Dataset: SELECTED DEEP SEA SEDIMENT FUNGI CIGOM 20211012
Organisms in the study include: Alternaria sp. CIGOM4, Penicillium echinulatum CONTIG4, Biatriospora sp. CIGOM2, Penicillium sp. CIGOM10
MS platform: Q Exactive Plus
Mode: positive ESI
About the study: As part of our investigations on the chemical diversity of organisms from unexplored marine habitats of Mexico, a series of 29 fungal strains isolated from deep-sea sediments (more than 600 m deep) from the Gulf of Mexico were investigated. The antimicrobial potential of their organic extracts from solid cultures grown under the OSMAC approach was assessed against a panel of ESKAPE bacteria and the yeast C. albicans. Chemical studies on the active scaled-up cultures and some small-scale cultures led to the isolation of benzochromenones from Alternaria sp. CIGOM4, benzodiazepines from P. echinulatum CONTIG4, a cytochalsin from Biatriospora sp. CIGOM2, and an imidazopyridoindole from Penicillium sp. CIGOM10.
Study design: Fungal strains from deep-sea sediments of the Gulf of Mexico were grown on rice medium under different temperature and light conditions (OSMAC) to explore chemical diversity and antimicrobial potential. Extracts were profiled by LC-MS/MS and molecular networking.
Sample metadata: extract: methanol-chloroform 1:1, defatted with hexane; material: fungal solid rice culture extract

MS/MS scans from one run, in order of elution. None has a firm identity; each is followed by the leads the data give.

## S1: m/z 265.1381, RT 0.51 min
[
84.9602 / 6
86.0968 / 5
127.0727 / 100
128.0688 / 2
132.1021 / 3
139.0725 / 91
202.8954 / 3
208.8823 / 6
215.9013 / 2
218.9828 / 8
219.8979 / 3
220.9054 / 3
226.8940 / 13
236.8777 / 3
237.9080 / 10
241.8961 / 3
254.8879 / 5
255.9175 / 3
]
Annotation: Ion formula probably C7H13N12+. The call may need more than this one scan. Confidence 0.60.
Possible structures for C7H12N12 [M+H]+ (probability): Nc1nc(N)nc(NCNc2nc(N)nc(N)n2)n1 38%; something else 62%

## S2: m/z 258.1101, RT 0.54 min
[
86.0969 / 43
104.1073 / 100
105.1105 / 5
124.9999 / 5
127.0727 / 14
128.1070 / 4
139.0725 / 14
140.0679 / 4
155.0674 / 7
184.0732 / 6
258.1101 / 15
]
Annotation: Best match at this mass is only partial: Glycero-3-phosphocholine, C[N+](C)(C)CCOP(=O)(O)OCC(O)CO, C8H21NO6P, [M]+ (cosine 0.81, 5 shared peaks). Ranked ion formulas (unconfirmed): C8H21NO6P+ (score 0.34, explains 53%). Low-mass fragments fit 104.1073 C5H14NO+, 86.0969 C5H12N+. Possible markers: 104.1073 (choline).

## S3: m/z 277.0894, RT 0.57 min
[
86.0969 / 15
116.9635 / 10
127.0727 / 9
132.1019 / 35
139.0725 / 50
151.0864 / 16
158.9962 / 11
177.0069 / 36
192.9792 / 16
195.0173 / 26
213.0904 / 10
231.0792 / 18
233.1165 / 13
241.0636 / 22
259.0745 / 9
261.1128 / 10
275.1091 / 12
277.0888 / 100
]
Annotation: Low-mass fragments fit 151.0864 C8H11N2O+, 86.0969 C5H12N+. Possible markers: 86.0969 (leucine or isoleucine immonium).

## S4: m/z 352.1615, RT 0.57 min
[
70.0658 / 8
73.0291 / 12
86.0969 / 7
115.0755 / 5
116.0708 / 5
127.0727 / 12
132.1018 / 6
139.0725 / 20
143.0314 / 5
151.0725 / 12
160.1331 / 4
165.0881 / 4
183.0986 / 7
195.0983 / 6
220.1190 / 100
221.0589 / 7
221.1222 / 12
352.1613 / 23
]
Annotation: C15H22N5O5+; most likely C15H21N5O5 as [M+H]+. No structure assigned. Class: Purine nucleosides. Confidence 0.84.
Assigned peaks: 70.0658 C4H8N+; 73.0291 C3H5O2+; 86.0969 C5H12N+; 115.0755 C6H11O2+; 116.0708 C5H10NO2+; 132.1018 C6H14NO2+; 139.0725 C3H11N2O4+; 151.0725 C4H11N2O4+; 160.1331 C8H18NO2+; 165.0881 C5H13N2O4+; 183.0986 C5H15N2O5+; 195.0983 C6H15N2O5+; 220.1190 C10H14N5O+; 352.1613 precursor

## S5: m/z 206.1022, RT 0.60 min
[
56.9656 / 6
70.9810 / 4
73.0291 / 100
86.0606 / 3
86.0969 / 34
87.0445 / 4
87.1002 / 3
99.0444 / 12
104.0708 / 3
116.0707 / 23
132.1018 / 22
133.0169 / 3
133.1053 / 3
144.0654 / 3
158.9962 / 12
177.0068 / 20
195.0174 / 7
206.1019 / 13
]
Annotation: C8H16NO5+; most likely C8H15NO5 as [M+H]+. No structure assigned. Confidence 0.79.
Assigned peaks: 73.0291 C3H5O2+; 86.0969 C5H12N+; 99.0444 C5H7O2+; 116.0707 C5H10NO2+; 132.1018 C6H14NO2+; 206.1019 precursor

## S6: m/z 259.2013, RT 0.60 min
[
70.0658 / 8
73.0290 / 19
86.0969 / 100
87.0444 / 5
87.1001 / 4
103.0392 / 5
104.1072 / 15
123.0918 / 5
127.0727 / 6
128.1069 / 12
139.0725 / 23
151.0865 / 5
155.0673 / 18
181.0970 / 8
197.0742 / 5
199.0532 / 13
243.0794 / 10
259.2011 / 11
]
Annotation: Ion formula probably C13H27N2O3+. Class: Carboxylic acids and derivatives. Confidence 0.57.
Assigned peaks: 70.0658 C4H8N+; 73.0290 C3H5O2+; 86.0969 C5H12N+; 87.0444 C4H7O2+; 103.0392 C4H7O3+; 104.1072 C5H14NO+; 123.0918 C7H11N2+; 128.1069 C7H14NO+; 259.2011 precursor

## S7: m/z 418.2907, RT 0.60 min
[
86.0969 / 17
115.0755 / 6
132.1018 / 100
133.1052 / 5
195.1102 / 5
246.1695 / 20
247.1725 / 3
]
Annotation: Ranked ion formulas (unconfirmed): C20H40N3O6+ (score 0.22, explains 62%). Low-mass fragments fit 132.1018 C6H14NO2+, 115.0755 C6H11O2+, 86.0969 C5H12N+. Possible markers: 86.0969 (leucine or isoleucine immonium).

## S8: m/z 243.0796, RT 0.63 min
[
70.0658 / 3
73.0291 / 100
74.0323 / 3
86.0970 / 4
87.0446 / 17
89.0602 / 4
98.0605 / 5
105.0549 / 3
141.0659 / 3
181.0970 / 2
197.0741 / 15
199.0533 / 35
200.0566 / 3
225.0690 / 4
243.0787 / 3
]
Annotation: C10H15N2O3S+; most likely C10H14N2O3S as [M+H]+. No structure assigned. Confidence 0.84.
Possible structures for C10H14N2O3S [M+H]+ (probability): alpha-Dehydrobiotin, O=C(O)C=CCCC1SCC2NC(=O)NC21 25%; something else 75%
Assigned peaks: 73.0291 C3H5O2+; 86.0970 C5H12N+; 87.0446 C4H7O2+; 98.0605 C5H8NO+; 197.0741 C9H13N2OS+; 199.0533 C8H11N2O2S+; 243.0787 precursor
